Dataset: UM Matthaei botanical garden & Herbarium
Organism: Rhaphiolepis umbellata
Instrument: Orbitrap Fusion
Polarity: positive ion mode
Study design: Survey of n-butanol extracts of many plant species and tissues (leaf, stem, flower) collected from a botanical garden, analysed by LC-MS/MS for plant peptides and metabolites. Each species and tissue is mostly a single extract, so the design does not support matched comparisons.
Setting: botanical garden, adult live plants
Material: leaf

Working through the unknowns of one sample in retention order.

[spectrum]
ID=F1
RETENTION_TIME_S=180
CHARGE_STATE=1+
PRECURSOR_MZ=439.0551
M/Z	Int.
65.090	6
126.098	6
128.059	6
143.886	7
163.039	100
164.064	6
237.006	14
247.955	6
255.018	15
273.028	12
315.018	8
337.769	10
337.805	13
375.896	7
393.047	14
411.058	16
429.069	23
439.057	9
Probably not a sample metabolite as such: calcium adduct ion, CaC17H19O11+. Confidence 0.54.

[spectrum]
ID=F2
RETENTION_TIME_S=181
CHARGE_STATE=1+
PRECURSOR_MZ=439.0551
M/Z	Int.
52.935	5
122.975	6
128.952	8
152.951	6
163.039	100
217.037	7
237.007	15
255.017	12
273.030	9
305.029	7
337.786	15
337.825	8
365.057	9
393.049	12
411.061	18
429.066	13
Probably not a sample metabolite as such: calcium adduct ion, CaC17H19O11+. Confidence 0.54.

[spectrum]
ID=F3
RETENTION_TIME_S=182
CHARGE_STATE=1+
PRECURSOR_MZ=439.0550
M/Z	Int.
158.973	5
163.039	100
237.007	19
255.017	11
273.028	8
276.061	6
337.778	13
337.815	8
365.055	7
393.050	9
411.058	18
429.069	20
Probably not a sample metabolite as such: calcium adduct ion, CaC17H19O11+. Confidence 0.54.

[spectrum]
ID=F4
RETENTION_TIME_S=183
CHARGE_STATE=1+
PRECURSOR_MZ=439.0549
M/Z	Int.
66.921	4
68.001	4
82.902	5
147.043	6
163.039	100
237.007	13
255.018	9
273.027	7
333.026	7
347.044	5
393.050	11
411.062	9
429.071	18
Probably not a sample metabolite as such: calcium adduct ion, CaC17H19O11+. Confidence 0.54.

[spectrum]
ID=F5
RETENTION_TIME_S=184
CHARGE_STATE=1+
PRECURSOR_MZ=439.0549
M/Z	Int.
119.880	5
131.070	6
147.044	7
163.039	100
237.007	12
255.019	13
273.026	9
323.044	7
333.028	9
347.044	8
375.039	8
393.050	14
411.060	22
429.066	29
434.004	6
Probably not a sample metabolite as such: calcium adduct ion, CaC17H19O11+. Confidence 0.75.

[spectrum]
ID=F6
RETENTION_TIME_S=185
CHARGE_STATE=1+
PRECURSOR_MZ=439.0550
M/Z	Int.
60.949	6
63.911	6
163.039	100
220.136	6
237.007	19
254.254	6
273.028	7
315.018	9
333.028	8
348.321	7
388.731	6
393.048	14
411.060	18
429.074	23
Probably not a sample metabolite as such: calcium adduct ion, CaC17H19O11+. Confidence 0.54.

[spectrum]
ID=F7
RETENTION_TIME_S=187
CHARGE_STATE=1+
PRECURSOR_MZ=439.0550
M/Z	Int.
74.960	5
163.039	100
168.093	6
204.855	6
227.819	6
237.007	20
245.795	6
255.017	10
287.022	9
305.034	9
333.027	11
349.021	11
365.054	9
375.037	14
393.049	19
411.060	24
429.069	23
Probably not a sample metabolite as such: calcium adduct ion, CaC17H19O11+. Confidence 0.54.

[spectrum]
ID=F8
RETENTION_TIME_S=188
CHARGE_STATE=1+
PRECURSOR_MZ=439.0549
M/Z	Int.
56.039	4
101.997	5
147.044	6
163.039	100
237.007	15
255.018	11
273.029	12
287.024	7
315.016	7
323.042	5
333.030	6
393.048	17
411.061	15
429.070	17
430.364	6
Probably not a sample metabolite as such: calcium adduct ion, CaC17H19O11+. Confidence 0.75.

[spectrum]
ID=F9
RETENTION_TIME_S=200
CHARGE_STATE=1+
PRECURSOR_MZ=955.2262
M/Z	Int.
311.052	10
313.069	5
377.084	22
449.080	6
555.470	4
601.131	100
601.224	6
Tentative composition C46H44NaO21+. Another ion of the same compound would help confirm this. Confidence 0.71.
Fragment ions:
- m/z 601.131 C30H26NaO12+
- m/z 377.084 C16H18NaO9+
- m/z 313.069 C15H14NaO6+
- m/z 311.052 C15H12NaO6+

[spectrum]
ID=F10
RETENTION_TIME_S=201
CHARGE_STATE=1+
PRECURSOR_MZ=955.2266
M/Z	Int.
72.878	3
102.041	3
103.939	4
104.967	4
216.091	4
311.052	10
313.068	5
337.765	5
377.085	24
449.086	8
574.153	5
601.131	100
Tentative composition C46H44NaO21+. Another ion of the same compound would help confirm this. Confidence 0.72.
Fragment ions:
- m/z 601.131 C30H26NaO12+
- m/z 377.085 C16H18NaO9+
- m/z 313.068 C15H14NaO6+
- m/z 311.052 C15H12NaO6+

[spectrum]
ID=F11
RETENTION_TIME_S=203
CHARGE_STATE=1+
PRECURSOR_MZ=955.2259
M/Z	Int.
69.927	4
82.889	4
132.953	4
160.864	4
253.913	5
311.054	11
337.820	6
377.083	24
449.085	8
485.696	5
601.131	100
Tentative composition C46H44NaO21+. Another ion of the same compound would help confirm this. Confidence 0.72.
Fragment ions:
- m/z 601.131 C30H26NaO12+
- m/z 449.085 C22H18NaO9+
- m/z 311.054 C15H12NaO6+

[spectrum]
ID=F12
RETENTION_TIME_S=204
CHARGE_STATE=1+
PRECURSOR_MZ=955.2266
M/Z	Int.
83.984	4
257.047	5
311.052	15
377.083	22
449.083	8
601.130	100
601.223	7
Tentative composition C46H44NaO21+. Another ion of the same compound would help confirm this. Confidence 0.75.
Fragment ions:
- m/z 601.130 C30H26NaO12+
- m/z 311.052 C15H12NaO6+

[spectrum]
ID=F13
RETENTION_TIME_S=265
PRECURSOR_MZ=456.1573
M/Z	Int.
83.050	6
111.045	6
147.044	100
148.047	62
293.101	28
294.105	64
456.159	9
Tentative composition C21H27O11+. The selected precursor is its M+1 isotope peak. Confidence 0.80.

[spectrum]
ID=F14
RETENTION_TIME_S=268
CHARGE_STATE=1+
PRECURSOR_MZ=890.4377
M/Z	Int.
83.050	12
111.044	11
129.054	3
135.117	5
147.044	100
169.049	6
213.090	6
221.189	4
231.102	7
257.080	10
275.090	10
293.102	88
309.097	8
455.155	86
Fragments with one fitting formula: 111.044 C6H7O2+, 83.050 C5H7O+. Formula: undetermined. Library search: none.

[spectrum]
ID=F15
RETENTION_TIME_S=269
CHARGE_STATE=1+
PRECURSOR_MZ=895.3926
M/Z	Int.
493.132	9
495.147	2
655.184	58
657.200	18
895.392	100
Tentative composition C44H63O19+. Another ion of the same compound would help confirm this.

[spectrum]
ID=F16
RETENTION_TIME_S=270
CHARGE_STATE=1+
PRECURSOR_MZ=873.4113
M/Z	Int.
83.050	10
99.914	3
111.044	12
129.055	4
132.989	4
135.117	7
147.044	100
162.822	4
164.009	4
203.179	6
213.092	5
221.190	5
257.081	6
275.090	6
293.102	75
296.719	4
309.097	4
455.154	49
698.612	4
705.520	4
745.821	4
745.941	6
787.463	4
Tentative composition C40H66NaO19+. Another ion of the same compound would help confirm this. Confidence 0.63.
Fragment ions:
- m/z 309.097 C15H17O7+
- m/z 275.090 C13H16NaO5+
- m/z 257.081 C15H13O4+
- m/z 221.190 C15H25O+
- m/z 213.092 C14H13O2+
- m/z 203.179 C15H23+
- m/z 147.044 C9H7O2+
- m/z 135.117 C10H15+
- m/z 129.055 C6H9O3+
- m/z 111.044 C6H7O2+
- m/z 83.050 C5H7O+
